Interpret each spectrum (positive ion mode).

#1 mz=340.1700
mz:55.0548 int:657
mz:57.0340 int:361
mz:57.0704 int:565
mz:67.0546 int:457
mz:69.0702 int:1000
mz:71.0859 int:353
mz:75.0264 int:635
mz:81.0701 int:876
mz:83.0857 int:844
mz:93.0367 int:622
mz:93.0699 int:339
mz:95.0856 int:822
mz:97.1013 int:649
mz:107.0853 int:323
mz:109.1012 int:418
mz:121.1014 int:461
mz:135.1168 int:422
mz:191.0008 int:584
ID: Tentative formulas, best first: C24H22NO+ (score 0.39, explains 80%). Low-mass fragments fit 135.1168 C10H15+, 121.1014 C9H13+, 109.1012 C8H13+, 107.0853 C8H11+, 97.1013 C7H13+, 95.0856 C7H11+, 93.0699 C7H9+, 83.0857 C6H11+, 81.0701 C6H9+, 71.0859 C5H11+, 69.0702 C5H9+, 67.0546 C5H7+, 57.0704 C4H9+, 57.0340 C3H5O+, 55.0548 C4H7+. Retention 477 s.

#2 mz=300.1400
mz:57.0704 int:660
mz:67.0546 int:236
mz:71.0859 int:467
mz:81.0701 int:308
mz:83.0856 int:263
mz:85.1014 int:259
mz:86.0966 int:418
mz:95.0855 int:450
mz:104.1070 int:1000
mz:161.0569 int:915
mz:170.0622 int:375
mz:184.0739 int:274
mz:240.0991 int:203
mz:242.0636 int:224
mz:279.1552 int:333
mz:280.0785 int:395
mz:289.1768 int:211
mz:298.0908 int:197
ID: Low-mass fragments fit 104.1070 C5H14NO+, 95.0855 C7H11+, 86.0966 C5H12N+, 85.1014 C6H13+, 83.0856 C6H11+, 81.0701 C6H9+, 71.0859 C5H11+, 67.0546 C5H7+, 57.0704 C4H9+. Retention 374 s.

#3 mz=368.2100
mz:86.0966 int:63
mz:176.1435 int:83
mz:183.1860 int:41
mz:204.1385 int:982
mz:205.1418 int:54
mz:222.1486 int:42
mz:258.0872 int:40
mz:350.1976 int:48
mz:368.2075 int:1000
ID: Tentative formulas, best first: C19H31ClN3O2+ (score 0.40, explains 66%); C16H34NO6S+ (score 0.31, explains 59%). Low-mass fragments fit 86.0966 C5H12N+. Retention 149 s.

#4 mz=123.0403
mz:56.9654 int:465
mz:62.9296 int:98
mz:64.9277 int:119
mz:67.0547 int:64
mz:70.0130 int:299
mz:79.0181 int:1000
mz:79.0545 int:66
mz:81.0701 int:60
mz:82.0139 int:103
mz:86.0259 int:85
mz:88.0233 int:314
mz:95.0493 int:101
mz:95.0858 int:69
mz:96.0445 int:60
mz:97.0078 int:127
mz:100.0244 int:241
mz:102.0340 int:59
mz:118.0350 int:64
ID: Low-mass fragments fit 67.0547 C5H7+. Retention 90 s.

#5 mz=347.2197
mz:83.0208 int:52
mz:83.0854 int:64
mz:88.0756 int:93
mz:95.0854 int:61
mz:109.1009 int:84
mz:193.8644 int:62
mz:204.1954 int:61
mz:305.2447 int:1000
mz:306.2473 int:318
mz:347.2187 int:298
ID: Low-mass fragments fit 109.1009 C8H13+, 95.0854 C7H11+, 88.0756 C4H10NO+, 83.0854 C6H11+. Retention 452 s.

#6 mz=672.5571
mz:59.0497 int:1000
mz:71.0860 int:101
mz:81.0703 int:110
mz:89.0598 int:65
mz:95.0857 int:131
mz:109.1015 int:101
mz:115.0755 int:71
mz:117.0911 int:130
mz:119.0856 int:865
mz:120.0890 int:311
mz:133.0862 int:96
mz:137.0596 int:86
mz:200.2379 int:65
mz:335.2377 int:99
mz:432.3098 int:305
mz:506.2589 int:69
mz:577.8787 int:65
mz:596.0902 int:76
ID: Low-mass fragments fit 133.0862 C6H13O3+, 119.0856 C9H11+, 117.0911 C6H13O2+, 115.0755 C6H11O2+, 109.1015 C8H13+, 95.0857 C7H11+, 89.0598 C4H9O2+, 81.0703 C6H9+, 71.0860 C5H11+, 59.0497 C3H7O+. Retention 575 s.

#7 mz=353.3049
mz:55.0548 int:318 C4H7+
mz:57.0704 int:697 C4H9+
mz:67.0546 int:459 C5H7+
mz:69.0702 int:684 C5H9+
mz:71.0858 int:557 C5H11+
mz:81.0700 int:931 C6H9+
mz:83.0857 int:779 C6H11+
mz:85.1014 int:313 C6H13+
mz:93.0700 int:262 C7H9+
mz:95.0855 int:1000 C7H11+
mz:97.1012 int:714 C7H13+
mz:107.0856 int:267 C8H11+
mz:109.1012 int:538 C8H13+
mz:111.1168 int:280 C8H15+
mz:121.1012 int:473 C9H13+
mz:123.1166 int:295 C9H15+
mz:135.1168 int:396 C10H15+
mz:149.1325 int:327 C11H17+
ID: Likely the lipid MG 19:1 (C22H42O4, [M+H-H2O]+). Retention 474 s.

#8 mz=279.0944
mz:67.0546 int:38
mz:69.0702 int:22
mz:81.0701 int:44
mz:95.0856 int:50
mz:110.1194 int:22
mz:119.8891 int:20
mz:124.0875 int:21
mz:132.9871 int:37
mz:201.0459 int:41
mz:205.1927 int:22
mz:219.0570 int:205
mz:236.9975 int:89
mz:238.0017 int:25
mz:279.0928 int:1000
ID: Best ion formula, uncertain: C18H16OP+. A better scan would help confirm this. Retention 701 s.

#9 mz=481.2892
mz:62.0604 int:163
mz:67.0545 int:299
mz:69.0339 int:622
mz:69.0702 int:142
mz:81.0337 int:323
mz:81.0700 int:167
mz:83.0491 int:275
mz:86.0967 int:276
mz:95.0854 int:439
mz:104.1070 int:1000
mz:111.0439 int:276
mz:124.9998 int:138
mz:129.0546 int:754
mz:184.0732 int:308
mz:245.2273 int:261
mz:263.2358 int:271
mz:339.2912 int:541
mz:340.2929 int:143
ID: Low-mass fragments fit 129.0546 C6H9O3+, 111.0439 C6H7O2+, 104.1070 C5H14NO+, 95.0854 C7H11+, 86.0967 C5H12N+, 83.0491 C5H7O+, 81.0700 C6H9+, 81.0337 C5H5O+, 69.0702 C5H9+, 69.0339 C4H5O+, 67.0545 C5H7+, 62.0604 C2H8NO+. Retention 388 s.

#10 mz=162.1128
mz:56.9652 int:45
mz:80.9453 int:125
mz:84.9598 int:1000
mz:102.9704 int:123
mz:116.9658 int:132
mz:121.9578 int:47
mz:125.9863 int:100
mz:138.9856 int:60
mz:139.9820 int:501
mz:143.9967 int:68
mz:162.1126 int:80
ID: Composition C7H16NO3+; not identified further. Some main peaks are unassigned, so the spectrum may be mixed. Retention 50 s.

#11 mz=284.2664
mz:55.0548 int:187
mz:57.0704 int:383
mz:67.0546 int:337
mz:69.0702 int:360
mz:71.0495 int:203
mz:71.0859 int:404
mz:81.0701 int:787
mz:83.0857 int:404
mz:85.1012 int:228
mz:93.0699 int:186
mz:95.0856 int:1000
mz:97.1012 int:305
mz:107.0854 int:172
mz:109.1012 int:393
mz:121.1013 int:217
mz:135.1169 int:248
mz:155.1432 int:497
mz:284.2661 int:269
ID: Likely formula C18H34O2 ([M+H]+, ion C18H35O2+). The selected precursor is its M+1 isotope peak. Retention 461 s.

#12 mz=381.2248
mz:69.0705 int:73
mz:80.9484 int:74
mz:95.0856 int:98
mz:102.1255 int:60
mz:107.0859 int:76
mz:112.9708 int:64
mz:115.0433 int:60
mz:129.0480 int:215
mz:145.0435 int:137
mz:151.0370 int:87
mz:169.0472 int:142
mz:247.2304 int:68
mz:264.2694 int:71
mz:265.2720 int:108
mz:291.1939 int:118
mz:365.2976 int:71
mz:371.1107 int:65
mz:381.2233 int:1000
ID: Composition C19H34NaO6+; not identified further. A better scan would help confirm this. Retention 392 s.

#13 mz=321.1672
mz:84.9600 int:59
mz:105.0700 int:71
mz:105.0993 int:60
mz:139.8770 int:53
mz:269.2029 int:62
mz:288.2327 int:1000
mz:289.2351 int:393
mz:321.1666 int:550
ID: Best ion formula, uncertain: C16H26NaO5+. This ion alone may not settle the call. Retention 310 s.

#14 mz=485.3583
mz:102.0914 int:1000 C5H12NO+
mz:123.1168 int:109 C9H15+
mz:302.1963 int:52 C15H28NO5+
mz:485.3582 int:528 C26H49N2O6+ precursor
ID: [M+H]+ of C26H48N2O6; best candidate, uncertain: CC1(C)CC(OC(=O)CCC(=O)OC2CC(C)(C)N(CCO)C(C)(C)C2)CC(C)(C)N1CCO. Class: Piperidines. Retention 101 s.
Ranked candidates for C26H48N2O6 [M+H]+: CC1(C)CC(OC(=O)CCC(=O)OC2CC(C)(C)N(CCO)C(C)(C)C2)CC(C)(C)N1CCO (0.55); CCON1C(C)(C)CC(OC(=O)CCC(=O)OC2CC(C)(C)N(OCC)C(C)(C)C2)CC1(C)C (0.04); other (0.41)

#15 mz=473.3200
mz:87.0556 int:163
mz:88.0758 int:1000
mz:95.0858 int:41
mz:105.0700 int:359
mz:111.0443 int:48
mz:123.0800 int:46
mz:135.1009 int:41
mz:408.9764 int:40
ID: Low-mass fragments fit 105.0700 C8H9+, 88.0758 C4H10NO+, 87.0556 C3H7N2O+. Retention 303 s.

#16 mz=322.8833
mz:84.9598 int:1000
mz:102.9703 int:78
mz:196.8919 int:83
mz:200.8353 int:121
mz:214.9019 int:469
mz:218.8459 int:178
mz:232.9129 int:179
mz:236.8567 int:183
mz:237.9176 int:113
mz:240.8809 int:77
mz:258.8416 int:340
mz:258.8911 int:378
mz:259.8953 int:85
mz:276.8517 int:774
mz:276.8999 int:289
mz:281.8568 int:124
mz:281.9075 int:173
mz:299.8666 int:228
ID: Likely inorganic or metal-containing ion. Retention 713 s.

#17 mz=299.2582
mz:57.0705 int:1000 C4H9+
mz:67.0547 int:160 C5H7+
mz:69.0705 int:452 C5H9+
mz:71.0861 int:806 C5H11+
mz:81.0702 int:488 C6H9+
mz:83.0860 int:506 C6H11+
mz:85.1016 int:227 C6H13+
mz:95.0860 int:610 C7H11+
mz:97.1013 int:228 C7H13+
mz:109.1013 int:174 C8H13+
mz:111.1167 int:115 C8H15+
mz:119.0860 int:115 C9H11+
mz:121.1011 int:168 C9H13+
mz:124.9492 int:125
mz:141.1278 int:125 C9H17O+
mz:161.1320 int:146 C12H17+
mz:211.2625 int:110
mz:257.2675 int:171
ID: Likely the lipid MG 15:0 (C18H36O4, [M+H-H2O]+). Retention 533 s.

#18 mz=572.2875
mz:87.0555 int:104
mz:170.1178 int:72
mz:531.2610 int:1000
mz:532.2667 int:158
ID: Low-mass fragments fit 170.1178 C9H16NO2+, 87.0555 C3H7N2O+. Retention 465 s.

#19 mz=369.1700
mz:57.0341 int:62 C3H5O+
mz:67.0545 int:71 C5H7+
mz:69.0701 int:80 C5H9+
mz:81.0703 int:86 C6H9+
mz:83.0493 int:87 C5H7O+
mz:93.0698 int:286 C7H9+
mz:95.0494 int:305 C6H7O+
mz:95.0855 int:124 C7H11+
mz:101.0236 int:115 C4H5O3+
mz:105.0699 int:741 C8H9+
mz:119.0489 int:537 C8H7O+
mz:119.0866 int:60
mz:121.0648 int:1000 C8H9O+
mz:131.0859 int:97 C10H11+
mz:135.0809 int:68 C9H11O+
mz:193.0859 int:298 C11H13O3+
mz:307.1327 int:68 C20H19O3+ (C2H6O2 lost)
mz:309.1500 int:191
ID: Best ion formula, uncertain: C22H25O5+. Retention 381 s.

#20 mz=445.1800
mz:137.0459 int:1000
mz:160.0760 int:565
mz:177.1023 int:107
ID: Tentative formulas, best first: C24H25N6OS+ (score 0.08, explains 84%). Low-mass fragments fit 137.0459 C5H5N4O+. Retention 25 s.

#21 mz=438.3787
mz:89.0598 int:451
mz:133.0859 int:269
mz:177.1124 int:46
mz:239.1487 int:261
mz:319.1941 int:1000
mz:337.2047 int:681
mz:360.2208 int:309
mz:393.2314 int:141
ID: Composition C23H52NO6+; not identified further. A better scan would help confirm this. Some main peaks are unassigned, so the spectrum may be mixed. Retention 448 s.

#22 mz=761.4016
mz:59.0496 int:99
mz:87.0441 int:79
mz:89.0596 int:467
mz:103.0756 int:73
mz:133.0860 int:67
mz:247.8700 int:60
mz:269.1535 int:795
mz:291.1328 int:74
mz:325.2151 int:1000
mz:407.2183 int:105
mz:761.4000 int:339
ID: Low-mass fragments fit 133.0860 C6H13O3+, 103.0756 C5H11O2+, 89.0596 C4H9O2+, 87.0441 C4H7O2+, 59.0496 C3H7O+. Retention 443 s.

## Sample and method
Species: Mus musculus
MS platform: Q Exactive
Treatment: control (no sleep deprivation)
Health: healthy
Extract: methanol-water (4:1)
Method: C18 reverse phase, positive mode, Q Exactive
Material: serum
Strain: C57BL/6N
Project: ONR Primary - plasma
Tags: sleep, GNPS, plasma, metabolomics
